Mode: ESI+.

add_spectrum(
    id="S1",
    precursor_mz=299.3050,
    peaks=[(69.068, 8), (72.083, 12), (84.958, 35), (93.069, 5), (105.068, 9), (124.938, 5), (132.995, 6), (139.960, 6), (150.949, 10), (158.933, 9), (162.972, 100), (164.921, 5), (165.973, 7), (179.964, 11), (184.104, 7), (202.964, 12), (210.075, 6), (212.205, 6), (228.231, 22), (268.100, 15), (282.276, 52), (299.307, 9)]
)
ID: Composition C18H39N2O+; not identified further. This scan alone may not settle the call. Some main peaks are unassigned, so the spectrum may be mixed. RT 5.6 min.

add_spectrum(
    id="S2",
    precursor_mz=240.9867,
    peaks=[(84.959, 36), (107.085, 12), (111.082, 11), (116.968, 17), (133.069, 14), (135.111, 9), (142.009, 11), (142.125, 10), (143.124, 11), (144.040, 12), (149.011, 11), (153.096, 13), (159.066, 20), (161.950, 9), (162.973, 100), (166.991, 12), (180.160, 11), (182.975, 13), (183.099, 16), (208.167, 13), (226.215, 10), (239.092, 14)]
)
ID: No confident match or formula. RT 6.9 min.

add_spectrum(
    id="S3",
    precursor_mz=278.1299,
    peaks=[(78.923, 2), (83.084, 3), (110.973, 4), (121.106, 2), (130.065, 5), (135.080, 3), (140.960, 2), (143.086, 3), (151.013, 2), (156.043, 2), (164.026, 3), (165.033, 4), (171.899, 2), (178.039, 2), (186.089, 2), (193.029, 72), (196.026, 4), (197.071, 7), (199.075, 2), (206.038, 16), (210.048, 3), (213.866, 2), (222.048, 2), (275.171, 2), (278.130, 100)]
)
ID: Ion formula probably C16H21ClNO+. Confidence 0.51. RT 5.9 min.
Peak assignments: m/z 130.065 C9H8N+; m/z 135.080 C9H11O+; m/z 193.029 C10H8ClNO+•; m/z 278.130 C16H21ClNO+ (precursor)

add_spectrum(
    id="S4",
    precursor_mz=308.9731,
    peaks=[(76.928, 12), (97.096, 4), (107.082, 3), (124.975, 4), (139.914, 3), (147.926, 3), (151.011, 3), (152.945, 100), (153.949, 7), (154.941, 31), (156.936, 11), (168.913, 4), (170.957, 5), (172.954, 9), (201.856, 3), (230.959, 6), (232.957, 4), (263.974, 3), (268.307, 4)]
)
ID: Reads as inorganic or metal-containing ion. Confidence 0.80. RT 5.4 min.

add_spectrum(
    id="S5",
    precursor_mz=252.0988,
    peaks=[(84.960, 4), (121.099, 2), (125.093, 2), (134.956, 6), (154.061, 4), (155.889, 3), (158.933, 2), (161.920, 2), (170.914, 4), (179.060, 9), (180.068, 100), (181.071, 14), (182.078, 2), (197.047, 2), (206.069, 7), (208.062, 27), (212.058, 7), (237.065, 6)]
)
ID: Ion formula probably C12H10N7+. RT 3.9 min.

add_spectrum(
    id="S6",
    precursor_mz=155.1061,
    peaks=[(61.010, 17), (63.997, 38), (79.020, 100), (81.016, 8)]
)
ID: Composition C9H15O2+; not identified further. Some main peaks are unassigned, so the spectrum may be mixed. RT 5.8 min.

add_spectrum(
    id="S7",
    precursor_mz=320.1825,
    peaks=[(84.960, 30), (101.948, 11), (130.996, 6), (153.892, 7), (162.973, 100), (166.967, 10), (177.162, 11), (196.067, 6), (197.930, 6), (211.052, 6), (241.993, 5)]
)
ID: Composition C16H27NNaO4+; not identified further. Another ion of the same compound would help confirm this. Some main peaks are unassigned, so the spectrum may be mixed. RT 7.2 min.

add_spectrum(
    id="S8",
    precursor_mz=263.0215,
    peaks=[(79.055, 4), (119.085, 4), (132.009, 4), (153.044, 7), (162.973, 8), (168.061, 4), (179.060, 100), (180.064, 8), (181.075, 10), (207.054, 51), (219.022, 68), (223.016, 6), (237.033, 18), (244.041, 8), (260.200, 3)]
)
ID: Likely phenazine-1-carboxylic acid, O=C(O)c1cccc2nc3ccccc3nc12 (C13H8N2O2, [M+K]+). Class: Diazanaphthalenes. Another ion of the same compound would help confirm this. Confidence 0.84. RT 4.3 min.
Peak assignments: m/z 179.060 C12H7N2+ (piece *c1cccc2nc3ccccc3nc12); m/z 207.054 C13H7N2O+ (piece *C(=O)c1cccc2nc3ccccc3nc12); m/z 223.016 C12H8KO2+ (loss of CN2)

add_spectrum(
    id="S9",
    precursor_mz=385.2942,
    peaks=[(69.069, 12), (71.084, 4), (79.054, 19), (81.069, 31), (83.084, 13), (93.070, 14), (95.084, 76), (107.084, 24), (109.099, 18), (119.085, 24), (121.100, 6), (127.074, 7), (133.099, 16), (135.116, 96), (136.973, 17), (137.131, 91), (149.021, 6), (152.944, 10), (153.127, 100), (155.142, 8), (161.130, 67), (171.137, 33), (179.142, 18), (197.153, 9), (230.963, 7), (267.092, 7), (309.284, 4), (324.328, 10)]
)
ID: Ion formula probably C22H41O5+. This spectrum alone may not be enough to confirm it. Confidence 0.56. RT 7.8 min.
Peak assignments: m/z 79.054 C6H7+; m/z 83.084 C6H11+; m/z 93.070 C7H9+; m/z 119.085 C9H11+; m/z 135.116 C10H15+; m/z 137.131 C10H17+; m/z 153.127 C10H17O+; m/z 155.142 C10H19O+; m/z 171.137 C10H19O2+; m/z 179.142 C12H19O+; m/z 197.153 C12H21O2+
Ranked candidates: Span 40, CCCCCCCCCCCCCCCC(=O)OCC(O)C1OCC(O)C1O as [M+H-H2O]+: 0.34; CCCCCCCCCCCCCCCC(=O)OC1COC2C(O)COC12 as [M+H]+: 0.10; something else: 0.56

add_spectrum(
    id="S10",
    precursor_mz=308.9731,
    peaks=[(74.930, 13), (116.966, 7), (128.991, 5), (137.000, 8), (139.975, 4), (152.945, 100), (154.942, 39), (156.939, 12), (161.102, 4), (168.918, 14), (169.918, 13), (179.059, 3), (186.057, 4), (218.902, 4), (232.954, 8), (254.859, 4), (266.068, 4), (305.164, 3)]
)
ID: Reads as inorganic or metal-containing ion. Confidence 0.80. RT 4.6 min.

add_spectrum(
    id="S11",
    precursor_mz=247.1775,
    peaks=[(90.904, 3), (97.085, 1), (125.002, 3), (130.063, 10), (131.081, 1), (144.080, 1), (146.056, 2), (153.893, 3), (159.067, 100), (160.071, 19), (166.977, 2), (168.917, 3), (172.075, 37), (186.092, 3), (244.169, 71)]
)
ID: Ion formula probably C13H24N2NaO+. Another ion of the same compound would help confirm this. Some main peaks are unassigned, so the spectrum may be mixed. RT 5.0 min.

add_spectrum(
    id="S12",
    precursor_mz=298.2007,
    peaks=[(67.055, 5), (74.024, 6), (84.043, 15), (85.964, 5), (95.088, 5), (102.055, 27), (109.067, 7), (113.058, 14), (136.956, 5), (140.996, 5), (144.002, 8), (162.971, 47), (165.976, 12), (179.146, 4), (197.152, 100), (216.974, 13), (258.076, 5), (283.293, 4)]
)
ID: Composition C16H28NO4+; not identified further. RT 7.2 min.

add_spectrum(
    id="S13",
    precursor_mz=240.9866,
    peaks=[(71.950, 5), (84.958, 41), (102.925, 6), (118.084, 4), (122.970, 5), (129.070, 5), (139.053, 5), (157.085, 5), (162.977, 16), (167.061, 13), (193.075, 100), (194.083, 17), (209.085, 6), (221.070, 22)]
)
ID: No annotation. RT 4.0 min.

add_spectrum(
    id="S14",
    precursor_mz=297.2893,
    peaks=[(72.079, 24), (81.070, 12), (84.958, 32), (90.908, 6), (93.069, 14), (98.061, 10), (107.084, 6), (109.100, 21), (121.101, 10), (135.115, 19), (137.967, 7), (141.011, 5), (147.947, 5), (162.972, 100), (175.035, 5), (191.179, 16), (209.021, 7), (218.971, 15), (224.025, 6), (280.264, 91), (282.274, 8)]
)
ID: Composition C18H37N2O+; not identified further. Some main peaks are unassigned, so the spectrum may be mixed. RT 5.2 min.

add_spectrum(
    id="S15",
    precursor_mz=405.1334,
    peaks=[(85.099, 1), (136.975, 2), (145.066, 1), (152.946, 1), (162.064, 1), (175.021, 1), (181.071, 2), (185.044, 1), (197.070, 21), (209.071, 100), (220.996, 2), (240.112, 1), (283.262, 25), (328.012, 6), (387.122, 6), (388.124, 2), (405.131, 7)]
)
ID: No annotation. RT 6.6 min.

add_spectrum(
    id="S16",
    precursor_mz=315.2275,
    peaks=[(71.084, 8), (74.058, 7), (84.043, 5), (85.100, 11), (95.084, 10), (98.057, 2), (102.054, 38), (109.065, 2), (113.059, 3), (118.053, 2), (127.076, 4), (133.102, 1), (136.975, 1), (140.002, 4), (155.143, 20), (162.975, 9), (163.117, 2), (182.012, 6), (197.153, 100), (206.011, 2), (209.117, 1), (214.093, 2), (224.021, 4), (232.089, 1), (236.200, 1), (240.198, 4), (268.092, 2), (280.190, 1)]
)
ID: Tentatively 3-oxo-C12 homoserine lactone, CCCCCCCCCC(=O)CC(=O)NC1CCOC1=O (C16H27NO4, [M+NH4]+). Class: Carboxylic acids and derivatives. Confidence 0.64. RT 6.0 min.
Peak assignments: m/z 102.054 C4H8NO2+; m/z 155.143 C10H19O+; m/z 197.153 C12H21O2+
Ranked candidates for C16H27NO4 [M+NH4]+: 3-oxo-C12 homoserine lactone, CCCCCCCCCC(=O)CC(=O)NC1CCOC1=O: 0.64; something else: 0.36

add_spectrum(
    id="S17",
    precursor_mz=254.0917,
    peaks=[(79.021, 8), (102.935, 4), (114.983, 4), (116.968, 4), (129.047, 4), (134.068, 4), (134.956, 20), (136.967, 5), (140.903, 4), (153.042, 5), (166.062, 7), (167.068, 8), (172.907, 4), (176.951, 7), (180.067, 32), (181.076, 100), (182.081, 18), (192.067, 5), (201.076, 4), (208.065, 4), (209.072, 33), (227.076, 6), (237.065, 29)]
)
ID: Likely formula C14H11N3O2 ([M+H]+, ion C14H12N3O2+). Confidence 0.88. RT 3.3 min.
Peak assignments: m/z 181.076 C12H9N2+ (loss of C2H3NO2); m/z 237.065 C14H9N2O2+ (loss of NH3)

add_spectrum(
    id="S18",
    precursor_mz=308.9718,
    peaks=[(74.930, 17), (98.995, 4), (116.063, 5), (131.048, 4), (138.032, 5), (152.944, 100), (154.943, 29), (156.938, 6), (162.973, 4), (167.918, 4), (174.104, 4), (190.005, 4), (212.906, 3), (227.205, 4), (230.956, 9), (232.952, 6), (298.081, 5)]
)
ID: Reads as inorganic or metal-containing ion. Confidence 0.80. RT 3.6 min.

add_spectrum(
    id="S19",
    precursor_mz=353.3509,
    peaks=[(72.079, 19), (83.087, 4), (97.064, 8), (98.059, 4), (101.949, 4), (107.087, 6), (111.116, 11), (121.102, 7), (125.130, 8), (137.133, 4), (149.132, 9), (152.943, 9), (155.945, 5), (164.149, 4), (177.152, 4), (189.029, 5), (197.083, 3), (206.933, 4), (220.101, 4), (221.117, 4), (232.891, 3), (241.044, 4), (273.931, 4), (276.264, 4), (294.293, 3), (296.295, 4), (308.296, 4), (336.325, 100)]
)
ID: Tentative formulas, best first: C22H45N2O+ (score 0.63, explains 42%). Top candidate: [M+H]+ of C22H44N2O. Assuming C22H45N2O+: peaks explained: 336.325 C22H42NO+, 149.132 C11H17+, 121.102 C9H13+, 111.116 C8H15+, 97.064 C6H9O+. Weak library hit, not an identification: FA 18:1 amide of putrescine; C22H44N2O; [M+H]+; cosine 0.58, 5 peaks. RT 6.4 min.

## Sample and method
Acquired on: impact
Run details: run type: standard; material: Pseudomonas aeruginosa secondary metabolite standards (PA mix)
Data set: Porcine Gastric Mucin Impacts Pseudomonas aeruginosa Chemotype
